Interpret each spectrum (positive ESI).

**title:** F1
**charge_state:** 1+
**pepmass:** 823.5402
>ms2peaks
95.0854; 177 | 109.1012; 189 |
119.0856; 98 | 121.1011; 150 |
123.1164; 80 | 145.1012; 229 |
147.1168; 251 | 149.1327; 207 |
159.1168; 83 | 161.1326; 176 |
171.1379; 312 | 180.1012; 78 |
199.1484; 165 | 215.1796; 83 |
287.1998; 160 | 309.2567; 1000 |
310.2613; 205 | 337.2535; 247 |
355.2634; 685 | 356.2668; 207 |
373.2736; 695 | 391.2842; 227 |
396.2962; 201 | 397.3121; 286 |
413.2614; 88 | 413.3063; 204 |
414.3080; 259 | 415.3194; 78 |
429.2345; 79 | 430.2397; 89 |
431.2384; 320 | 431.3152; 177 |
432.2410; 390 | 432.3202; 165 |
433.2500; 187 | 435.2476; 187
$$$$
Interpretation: Low-mass fragments fit 161.1326 C12H17+, 159.1168 C12H15+, 149.1327 C11H17+, 147.1168 C11H15+, 145.1012 C11H13+, 123.1164 C9H15+, 121.1011 C9H13+, 119.0856 C9H11+, 109.1012 C8H13+, 95.0854 C7H11+. No formula scored well. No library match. Eluted at 283 s.

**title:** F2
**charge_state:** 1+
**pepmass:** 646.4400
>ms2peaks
89.0597; 154 "C4H9O2+" | 133.0858; 111 "C6H13O3+" |
140.0682; 38 | 171.1379; 1000 "C10H19O2+" |
172.1414; 91
$$$$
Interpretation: Likely CCCCCCCC(=O)OCCOCCOCCOCCOCCOCCOCCOCCOCCOCCOCCO (C30H60O13, [M+NH4]+). Class: Fatty Acyls. (p = 0.72). Eluted at 279 s.
Structure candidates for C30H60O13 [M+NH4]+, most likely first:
- 0.72 CCCCCCCC(=O)OCCOCCOCCOCCOCCOCCOCCOCCOCCOCCOCCO
- 0.07 CCCCC(CC)C(=O)OCCOCCOCCOCCOCCOCCOCCOCCOCCOCCOCCO
- 0.21 none of these

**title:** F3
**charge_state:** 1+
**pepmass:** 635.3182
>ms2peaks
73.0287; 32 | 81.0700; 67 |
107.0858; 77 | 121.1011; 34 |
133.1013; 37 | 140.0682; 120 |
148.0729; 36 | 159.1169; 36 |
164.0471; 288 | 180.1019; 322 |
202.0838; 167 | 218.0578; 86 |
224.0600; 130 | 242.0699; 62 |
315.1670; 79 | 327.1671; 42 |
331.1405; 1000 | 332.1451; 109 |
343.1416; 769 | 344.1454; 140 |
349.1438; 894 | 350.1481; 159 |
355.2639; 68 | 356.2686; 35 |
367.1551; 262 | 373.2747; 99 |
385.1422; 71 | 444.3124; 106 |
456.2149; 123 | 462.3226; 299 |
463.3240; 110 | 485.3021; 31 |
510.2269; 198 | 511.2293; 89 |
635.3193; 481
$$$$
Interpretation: Low-mass fragments fit 107.0858 C8H11+, 81.0700 C6H9+. No formula scored well. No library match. Eluted at 272 s.

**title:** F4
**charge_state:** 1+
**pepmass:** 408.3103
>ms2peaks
81.0700; 56 "C6H9+" | 95.0855; 67 "C7H11+" |
105.0698; 46 "C8H9+" | 107.0855; 75 "C8H11+" |
109.1011; 62 "C8H13+" | 119.0854; 49 "C9H11+" |
121.1011; 73 "C9H13+" | 133.1011; 73 "C10H13+" |
135.1167; 81 "C10H15+" | 145.1011; 86 "C11H13+" |
147.1167; 121 "C11H15+" | 149.1325; 71 "C11H17+" |
159.1169; 126 "C12H15+" | 161.1325; 149 "C12H17+" |
175.1480; 48 "C13H19+" | 187.1479; 44 "C14H19+" |
199.1479; 79 "C15H19+" | 201.1636; 82 "C15H21+" |
213.1636; 73 "C16H21+ (loss of C8H21NO4)" | 215.1796; 149 "C16H23+ (loss of C8H19NO4)" |
245.1534; 50 | 255.1742; 47 |
259.1689; 48 | 309.2569; 295 "C23H33+ (loss of CH9NO4)" |
310.2605; 92 | 319.2417; 84 "C24H31+ (loss of H11NO4)" |
327.2678; 440 "C23H35O+ (loss of CH7NO3)" | 328.2712; 120 |
337.2521; 261 "C24H33O+ (loss of H9NO3)" | 338.2556; 68 |
355.2633; 863 "C24H35O2+ (loss of 2 H2O + NH3)" | 356.2665; 235 |
373.2738; 1000 "C24H37O3+ (loss of H2O + NH3)" | 374.2770; 286 |
391.2843; 329 "C24H39O4+ (loss of NH3)" | 392.2872; 96
$$$$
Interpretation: Tentatively 12-Ketolithocholic acid, CC(CCC(=O)O)C1CCC2C3CCC4CC(O)CCC4(C)C3CC(=O)C12C (C24H38O4, [M+NH4]+). Class: Steroids and steroid derivatives. (p = 0.57). Eluted at 273 s.
Structure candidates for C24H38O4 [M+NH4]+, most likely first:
- 0.57 12-Ketolithocholic acid, CC(CCC(=O)O)C1CCC2C3CCC4CC(O)CCC4(C)C3CC(=O)C12C
- 0.07 7beta-Hydroxy-12-oxo-5beta-cholan-24-oic Acid, CC(CCC(=O)O)C1CCC2C3C(O)CC4CCCCC4(C)C3CC(=O)C12C
- 0.06 3a,7k-chenodeoxy-cholic-acid, CC(CCC(=O)O)C1CCC2C3C(=O)CC4CC(O)CCC4(C)C3CCC12C
- 0.30 none of these

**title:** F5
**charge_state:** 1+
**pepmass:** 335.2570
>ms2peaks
67.0546; 91 "C5H7+" | 81.0700; 180 "C6H9+" |
93.0698; 160 "C7H9+" | 95.0855; 178 "C7H11+" |
105.0698; 101 "C8H9+" | 107.0854; 279 "C8H11+" |
109.1011; 301 "C8H13+" | 119.0855; 121 "C9H11+" |
121.1012; 190 "C9H13+" | 123.1167; 105 "C9H15+" |
131.0854; 81 "C10H11+" | 133.1012; 129 "C10H13+" |
135.1167; 342 "C10H15+" | 145.1010; 109 "C11H13+ (loss of C10H22O3)" |
147.1167; 310 "C11H15+ (loss of C10H20O3)" | 149.1324; 364 "C11H17+ (loss of C10H18O3)" |
151.1116; 71 "C10H15O+ (loss of C11H20O2)" | 153.1272; 94 "C10H17O+ (loss of C11H18O2)" |
159.1169; 151 "C12H15+ (loss of C9H20O3)" | 161.1325; 151 "C12H17+ (loss of C9H18O3)" |
173.1324; 107 "C13H17+ (loss of C8H18O3)" | 175.1481; 74 "C13H19+ (loss of C8H16O3)" |
177.1274; 66 "C12H17O+ (loss of C9H18O2)" | 185.1324; 81 |
199.1477; 74 | 255.2104; 212 "C19H27+ (loss of C2H8O3)" |
270.2425; 73 | 271.2050; 115 "C19H27O+ (loss of C2H8O2)" |
273.2209; 107 "C19H29O+ (loss of C2H6O2)" | 281.2257; 324 "C21H29+ (loss of 3 H2O)" |
282.2293; 86 | 299.2359; 488 "C21H31O+ (loss of 2 H2O)" |
300.2394; 125 | 317.2469; 393 "C21H33O2+ (loss of H2O)" |
318.2502; 89 | 335.2575; 1000 "C21H35O3+ (precursor)"
$$$$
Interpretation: Tentatively 11-Keto-pregnanediol, CC(O)C1CCC2C3CCC4CC(O)CCC4(C)C3C(=O)CC12C or a related isomer (C21H34O3, [M+H]+). Class: Steroids and steroid derivatives. (p = 0.65). Eluted at 271 s.
Structure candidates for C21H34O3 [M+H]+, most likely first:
- 0.11 11-Keto-pregnanediol, CC(O)C1CCC2C3CCC4CC(O)CCC4(C)C3C(=O)CC12C
- 0.89 none of these

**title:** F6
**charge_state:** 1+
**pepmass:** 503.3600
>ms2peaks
67.0545; 145 "C5H7+" | 69.0702; 328 "C5H9+" |
81.0701; 703 "C6H9+" | 83.0856; 223 "C6H11+" |
93.0700; 344 "C7H9+" | 95.0857; 840 "C7H11+" |
105.0700; 282 "C8H9+" | 107.0857; 512 "C8H11+" |
109.1013; 1000 "C8H13+" | 119.0855; 331 "C9H11+" |
121.1014; 561 "C9H13+" | 123.1169; 418 "C9H15+" |
125.0958; 293 "C8H13O+" | 131.0852; 140 "C10H11+" |
133.1012; 406 "C10H13+" | 135.1167; 324 "C10H15+" |
137.0959; 262 "C9H13O+" | 139.1119; 139 "C9H15O+" |
145.1008; 362 "C11H13+" | 147.1168; 284 "C11H15+" |
149.0963; 346 "C10H13O+" | 149.1327; 141 "C11H17+" |
151.1115; 360 "C10H15O+" | 157.1012; 130 "C12H13+" |
159.1169; 295 "C12H15+" | 161.1329; 238 "C12H17+" |
170.0925; 306 "C7H12N3O2+" | 171.1165; 251 "C13H15+" |
175.1484; 269 "C13H19+" | 187.1118; 941 "C13H15O+" |
241.1300; 417 "C10H17N4O3+" | 277.2158; 290 "C18H29O2+" |
295.2261; 243 "C18H31O3+" | 313.1789; 279 "C20H25O3+ (loss of C8H22N4O)" |
315.1947; 277 "C20H27O3+ (loss of C8H20N4O)" | 447.3450; 127
$$$$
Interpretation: Ion C28H47N4O4+, likely [M+H]+ of C28H46N4O4; structure open. This scan alone may not settle the call. (p = 0.74). Eluted at 297 s.
Structure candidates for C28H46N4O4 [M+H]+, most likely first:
- 0.16 CCCCCC=CCC=CCCCCCCCC(=O)NCCC(=O)NC(Cc1cncn1C)C(=O)O (in silico)
- 0.84 none of these

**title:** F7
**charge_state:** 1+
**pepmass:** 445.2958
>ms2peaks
69.0702; 167 "C5H9+" | 75.0266; 109 |
81.0701; 232 "C6H9+" | 83.0856; 115 "C6H11+" |
93.0701; 181 "C7H9+" | 95.0855; 283 "C7H11+" |
105.0698; 95 "C8H9+" | 107.0855; 261 "C8H11+" |
109.1012; 307 "C8H13+" | 119.0855; 144 "C9H11+" |
121.1012; 178 "C9H13+" | 123.1167; 193 "C9H15+" |
131.0855; 94 "C10H11+" | 133.1013; 133 "C10H13+" |
135.1168; 205 "C10H15+" | 143.0856; 162 "C11H11+" |
145.1011; 148 "C11H13+" | 147.1167; 147 "C11H15+" |
149.0962; 344 "C10H13O+" | 149.1325; 131 "C11H17+" |
159.1166; 156 "C12H15+" | 161.1326; 146 "C12H17+" |
171.1165; 101 "C13H15+" | 173.1322; 95 "C13H17+" |
184.1245; 180 "C14H16+•" | 189.1271; 95 "C13H17O+" |
199.1480; 97 "C15H19+" | 239.1794; 127 "C18H23+" |
243.1378; 95 "C16H19O2+" | 267.1742; 178 "C19H23O+ (loss of C8H18O4)" |
285.1843; 1000 "C19H25O2+ (loss of C8H16O3)" | 286.1878; 203 |
381.2778; 244 "C26H37O2+ (loss of CH2O2 + H2O)" | 399.2883; 100 "C26H39O3+ (loss of CH2O2)" |
409.3158; 132 | 427.3291; 219
$$$$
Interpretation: Best ion formula, uncertain: C27H41O5+. (p = 0.57). Eluted at 279 s.

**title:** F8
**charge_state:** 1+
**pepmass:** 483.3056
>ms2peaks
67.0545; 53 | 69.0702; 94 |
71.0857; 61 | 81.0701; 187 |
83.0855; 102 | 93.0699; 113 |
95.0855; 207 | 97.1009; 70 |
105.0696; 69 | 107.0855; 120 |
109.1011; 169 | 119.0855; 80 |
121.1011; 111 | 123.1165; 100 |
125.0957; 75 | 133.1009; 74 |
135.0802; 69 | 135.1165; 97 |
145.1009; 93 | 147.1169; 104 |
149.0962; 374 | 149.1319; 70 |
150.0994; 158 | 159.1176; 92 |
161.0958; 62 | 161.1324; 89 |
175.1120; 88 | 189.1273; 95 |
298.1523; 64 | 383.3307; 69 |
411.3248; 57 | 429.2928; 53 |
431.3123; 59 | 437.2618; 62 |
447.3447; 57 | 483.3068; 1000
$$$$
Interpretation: Neutral losses: C2H6O to 437.2618. Low-mass fragments fit 161.1324 C12H17+, 159.1176 C12H15+, 149.1319 C11H17+, 147.1169 C11H15+, 145.1009 C11H13+, 135.1165 C10H15+, 133.1009 C10H13+, 123.1165 C9H15+, 121.1011 C9H13+, 119.0855 C9H11+, 109.1011 C8H13+, 107.0855 C8H11+, 105.0696 C8H9+, 97.1009 C7H13+, 95.0855 C7H11+, 93.0699 C7H9+, 83.0855 C6H11+, 81.0701 C6H9+, 71.0857 C5H11+, 69.0702 C5H9+, 67.0545 C5H7+. Ranked ion formulas (unconfirmed): C25H43N2O7+, score 0.18. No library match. Eluted at 294 s.

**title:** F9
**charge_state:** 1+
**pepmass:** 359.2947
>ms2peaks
55.0546; 217 "C4H7+" | 67.0546; 257 "C5H7+" |
69.0702; 288 "C5H9+" | 81.0700; 564 "C6H9+" |
83.0858; 253 "C6H11+" | 85.0649; 553 "C5H9O+" |
93.0698; 342 "C7H9+" | 95.0855; 613 "C7H11+" |
97.1012; 271 "C7H13+" | 105.0698; 286 "C8H9+" |
107.0854; 480 "C8H11+" | 109.1012; 589 "C8H13+" |
119.0854; 299 "C9H11+" | 121.1010; 377 "C9H13+" |
125.0960; 404 "C8H13O+" | 133.1007; 285 "C10H13+" |
135.1167; 423 "C10H15+" | 147.1165; 462 "C11H15+" |
148.1202; 223 | 149.1326; 210 "C11H17+" |
159.1174; 251 "C12H15+" | 161.1322; 328 "C12H17+ (loss of C12H22O2)" |
162.1353; 223 | 173.1171; 207 |
173.1324; 207 "C13H17+ (loss of C11H22O2)" | 189.1118; 278 |
215.1801; 191 "C16H23+ (loss of C8H16O2)" | 216.1829; 193 |
222.1569; 194 | 258.2287; 247 |
275.2000; 619 "C18H27O2+ (loss of C6H12)" | 276.2038; 267 |
293.2105; 1000 | 294.2132; 267 |
341.2831; 546 "C24H37O+ (loss of H2O)" | 359.2930; 648 "C24H39O2+ (precursor)"
$$$$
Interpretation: Composition C24H39O2+; not identified further. (p = 0.99). Eluted at 291 s.

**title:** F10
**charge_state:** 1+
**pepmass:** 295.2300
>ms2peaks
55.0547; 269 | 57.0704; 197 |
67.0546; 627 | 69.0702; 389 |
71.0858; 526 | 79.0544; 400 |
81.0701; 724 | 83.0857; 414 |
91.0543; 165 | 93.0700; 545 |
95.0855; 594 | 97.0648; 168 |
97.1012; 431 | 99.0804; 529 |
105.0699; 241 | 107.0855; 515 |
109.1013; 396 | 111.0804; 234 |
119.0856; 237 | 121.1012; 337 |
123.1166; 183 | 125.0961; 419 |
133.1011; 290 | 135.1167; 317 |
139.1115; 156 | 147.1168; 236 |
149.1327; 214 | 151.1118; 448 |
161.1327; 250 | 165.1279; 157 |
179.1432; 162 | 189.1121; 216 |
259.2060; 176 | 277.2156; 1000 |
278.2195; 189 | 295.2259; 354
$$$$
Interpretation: Low-mass fragments fit 95.0855 C7H11+, 93.0700 C7H9+, 91.0543 C7H7+, 83.0857 C6H11+, 81.0701 C6H9+, 79.0544 C6H7+, 71.0858 C5H11+, 69.0702 C5H9+, 67.0546 C5H7+, 57.0704 C4H9+, 55.0547 C4H7+. Often a marker: 91.0543 (benzyl or tropylium); isomers are possible. No formula scored well. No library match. Eluted at 292 s.

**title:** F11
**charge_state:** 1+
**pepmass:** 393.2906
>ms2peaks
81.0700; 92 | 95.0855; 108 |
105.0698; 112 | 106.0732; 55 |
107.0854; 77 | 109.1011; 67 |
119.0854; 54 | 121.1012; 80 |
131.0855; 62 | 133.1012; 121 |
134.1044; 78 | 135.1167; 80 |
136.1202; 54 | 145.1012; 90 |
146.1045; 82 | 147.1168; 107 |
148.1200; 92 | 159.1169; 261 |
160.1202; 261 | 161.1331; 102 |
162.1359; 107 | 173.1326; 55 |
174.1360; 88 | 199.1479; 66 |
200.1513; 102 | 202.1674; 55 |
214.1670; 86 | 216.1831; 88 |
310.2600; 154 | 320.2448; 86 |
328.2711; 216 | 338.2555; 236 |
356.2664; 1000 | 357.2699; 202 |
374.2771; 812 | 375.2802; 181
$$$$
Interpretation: Low-mass fragments fit 173.1326 C13H17+, 161.1331 C12H17+, 159.1169 C12H15+, 147.1168 C11H15+, 145.1012 C11H13+, 135.1167 C10H15+, 133.1012 C10H13+, 131.0855 C10H11+, 121.1012 C9H13+, 119.0854 C9H11+, 109.1011 C8H13+, 107.0854 C8H11+, 105.0698 C8H9+, 95.0855 C7H11+, 81.0700 C6H9+. No formula scored well. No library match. Eluted at 273 s.

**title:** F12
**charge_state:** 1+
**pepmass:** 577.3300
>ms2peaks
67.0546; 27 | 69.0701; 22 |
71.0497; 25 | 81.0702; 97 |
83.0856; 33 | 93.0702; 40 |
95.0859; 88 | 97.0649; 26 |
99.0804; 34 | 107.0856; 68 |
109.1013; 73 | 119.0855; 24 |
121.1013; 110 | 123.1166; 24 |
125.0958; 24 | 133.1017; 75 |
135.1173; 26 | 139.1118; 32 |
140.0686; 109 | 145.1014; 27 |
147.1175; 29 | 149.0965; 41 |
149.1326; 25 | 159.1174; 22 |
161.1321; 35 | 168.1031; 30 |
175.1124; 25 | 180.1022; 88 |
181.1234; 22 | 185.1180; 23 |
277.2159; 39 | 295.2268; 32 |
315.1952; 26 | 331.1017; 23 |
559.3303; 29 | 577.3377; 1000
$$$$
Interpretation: Low-mass fragments fit 161.1321 C12H17+, 159.1174 C12H15+, 149.1326 C11H17+, 149.0965 C10H13O+, 147.1175 C11H15+, 145.1014 C11H13+, 135.1173 C10H15+, 133.1017 C10H13+, 123.1166 C9H15+, 121.1013 C9H13+, 119.0855 C9H11+, 109.1013 C8H13+, 107.0856 C8H11+, 95.0859 C7H11+, 93.0702 C7H9+, 83.0856 C6H11+, 81.0702 C6H9+, 71.0497 C4H7O+, 69.0701 C5H9+, 67.0546 C5H7+. No formula scored well. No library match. Eluted at 264 s.

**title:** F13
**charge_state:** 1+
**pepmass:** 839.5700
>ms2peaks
81.0699; 138 "C6H9+" | 95.0853; 41 "C7H11+" |
107.0853; 43 "C8H11+" | 109.1011; 44 "C8H13+" |
121.1016; 36 | 123.1175; 32 |
135.1171; 64 "C10H15+" | 159.1167; 58 "C12H15+" |
161.1319; 40 "C12H17+" | 180.1020; 138 |
206.0808; 48 | 207.0844; 32 |
355.2631; 164 | 357.2777; 238 |
373.2715; 37 | 411.1996; 31 |
411.2867; 48 | 431.2763; 1000 |
432.2827; 227 | 447.2415; 121 |
465.2494; 123 "C25H37O8+" | 733.9025; 32
$$$$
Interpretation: Best ion formula, uncertain: C48H80NaO10+. This scan alone may not settle the call. (p = 0.83). Eluted at 260 s.

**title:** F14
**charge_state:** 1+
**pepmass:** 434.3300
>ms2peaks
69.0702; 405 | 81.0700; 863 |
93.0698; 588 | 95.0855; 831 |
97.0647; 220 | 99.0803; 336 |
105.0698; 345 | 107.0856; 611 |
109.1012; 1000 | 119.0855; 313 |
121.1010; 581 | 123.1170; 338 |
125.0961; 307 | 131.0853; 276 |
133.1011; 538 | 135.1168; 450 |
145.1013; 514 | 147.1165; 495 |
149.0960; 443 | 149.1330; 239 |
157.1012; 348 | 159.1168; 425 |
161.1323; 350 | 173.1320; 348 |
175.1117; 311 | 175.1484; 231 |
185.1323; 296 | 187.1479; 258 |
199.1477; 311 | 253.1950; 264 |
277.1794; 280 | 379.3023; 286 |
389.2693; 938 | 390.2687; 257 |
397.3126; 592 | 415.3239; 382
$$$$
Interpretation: Low-mass fragments fit 173.1320 C13H17+, 161.1323 C12H17+, 159.1168 C12H15+, 157.1012 C12H13+, 149.1330 C11H17+, 147.1165 C11H15+, 145.1013 C11H13+, 135.1168 C10H15+, 133.1011 C10H13+, 131.0853 C10H11+, 123.1170 C9H15+, 121.1010 C9H13+, 119.0855 C9H11+, 109.1012 C8H13+, 107.0856 C8H11+, 105.0698 C8H9+, 95.0855 C7H11+, 93.0698 C7H9+, 81.0700 C6H9+, 69.0702 C5H9+. Ranked ion formulas (unconfirmed): C23H48NO4S+, score 0.38. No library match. Eluted at 255 s.

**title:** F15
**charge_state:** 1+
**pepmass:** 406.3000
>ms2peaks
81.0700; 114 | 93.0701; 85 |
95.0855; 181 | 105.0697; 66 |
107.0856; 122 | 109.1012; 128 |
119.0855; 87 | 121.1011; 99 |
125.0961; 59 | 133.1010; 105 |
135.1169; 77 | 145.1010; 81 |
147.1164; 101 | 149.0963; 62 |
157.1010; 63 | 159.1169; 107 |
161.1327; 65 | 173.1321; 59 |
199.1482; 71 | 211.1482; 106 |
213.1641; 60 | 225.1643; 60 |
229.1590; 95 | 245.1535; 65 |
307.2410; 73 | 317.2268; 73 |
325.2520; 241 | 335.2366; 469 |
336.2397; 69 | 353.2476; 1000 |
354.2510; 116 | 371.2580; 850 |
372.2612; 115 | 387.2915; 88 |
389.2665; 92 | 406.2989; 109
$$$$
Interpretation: Low-mass fragments fit 173.1321 C13H17+, 161.1327 C12H17+, 159.1169 C12H15+, 157.1010 C12H13+, 147.1164 C11H15+, 145.1010 C11H13+, 135.1169 C10H15+, 133.1010 C10H13+, 121.1011 C9H13+, 119.0855 C9H11+, 109.1012 C8H13+, 107.0856 C8H11+, 105.0697 C8H9+, 95.0855 C7H11+, 93.0701 C7H9+, 81.0700 C6H9+. No formula scored well. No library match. Eluted at 292 s.

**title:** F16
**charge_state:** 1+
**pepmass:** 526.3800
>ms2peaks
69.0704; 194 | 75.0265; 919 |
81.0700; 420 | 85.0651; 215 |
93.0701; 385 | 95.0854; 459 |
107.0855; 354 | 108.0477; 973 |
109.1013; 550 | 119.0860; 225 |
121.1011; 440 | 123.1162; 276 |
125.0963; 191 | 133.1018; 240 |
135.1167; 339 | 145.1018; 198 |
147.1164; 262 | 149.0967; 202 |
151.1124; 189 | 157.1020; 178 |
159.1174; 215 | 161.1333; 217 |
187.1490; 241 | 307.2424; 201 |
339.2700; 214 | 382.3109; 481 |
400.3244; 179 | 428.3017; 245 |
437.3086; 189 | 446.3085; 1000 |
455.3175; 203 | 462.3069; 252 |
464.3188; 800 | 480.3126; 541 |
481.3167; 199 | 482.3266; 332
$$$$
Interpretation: Low-mass fragments fit 161.1333 C12H17+, 159.1174 C12H15+, 157.1020 C12H13+, 151.1124 C10H15O+, 149.0967 C10H13O+, 147.1164 C11H15+, 145.1018 C11H13+, 135.1167 C10H15+, 133.1018 C10H13+, 123.1162 C9H15+, 121.1011 C9H13+, 119.0860 C9H11+, 109.1013 C8H13+, 107.0855 C8H11+, 95.0854 C7H11+, 93.0701 C7H9+, 81.0700 C6H9+, 69.0704 C5H9+. No formula scored well. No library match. Eluted at 255 s.

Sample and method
Organism or sample type: Rattus norvegicus
MS platform: Q Exactive
Study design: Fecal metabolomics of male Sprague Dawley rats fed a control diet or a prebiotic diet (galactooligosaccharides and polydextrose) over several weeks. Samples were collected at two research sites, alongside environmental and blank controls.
Sample: material: feces
Title: ONR RatStudy
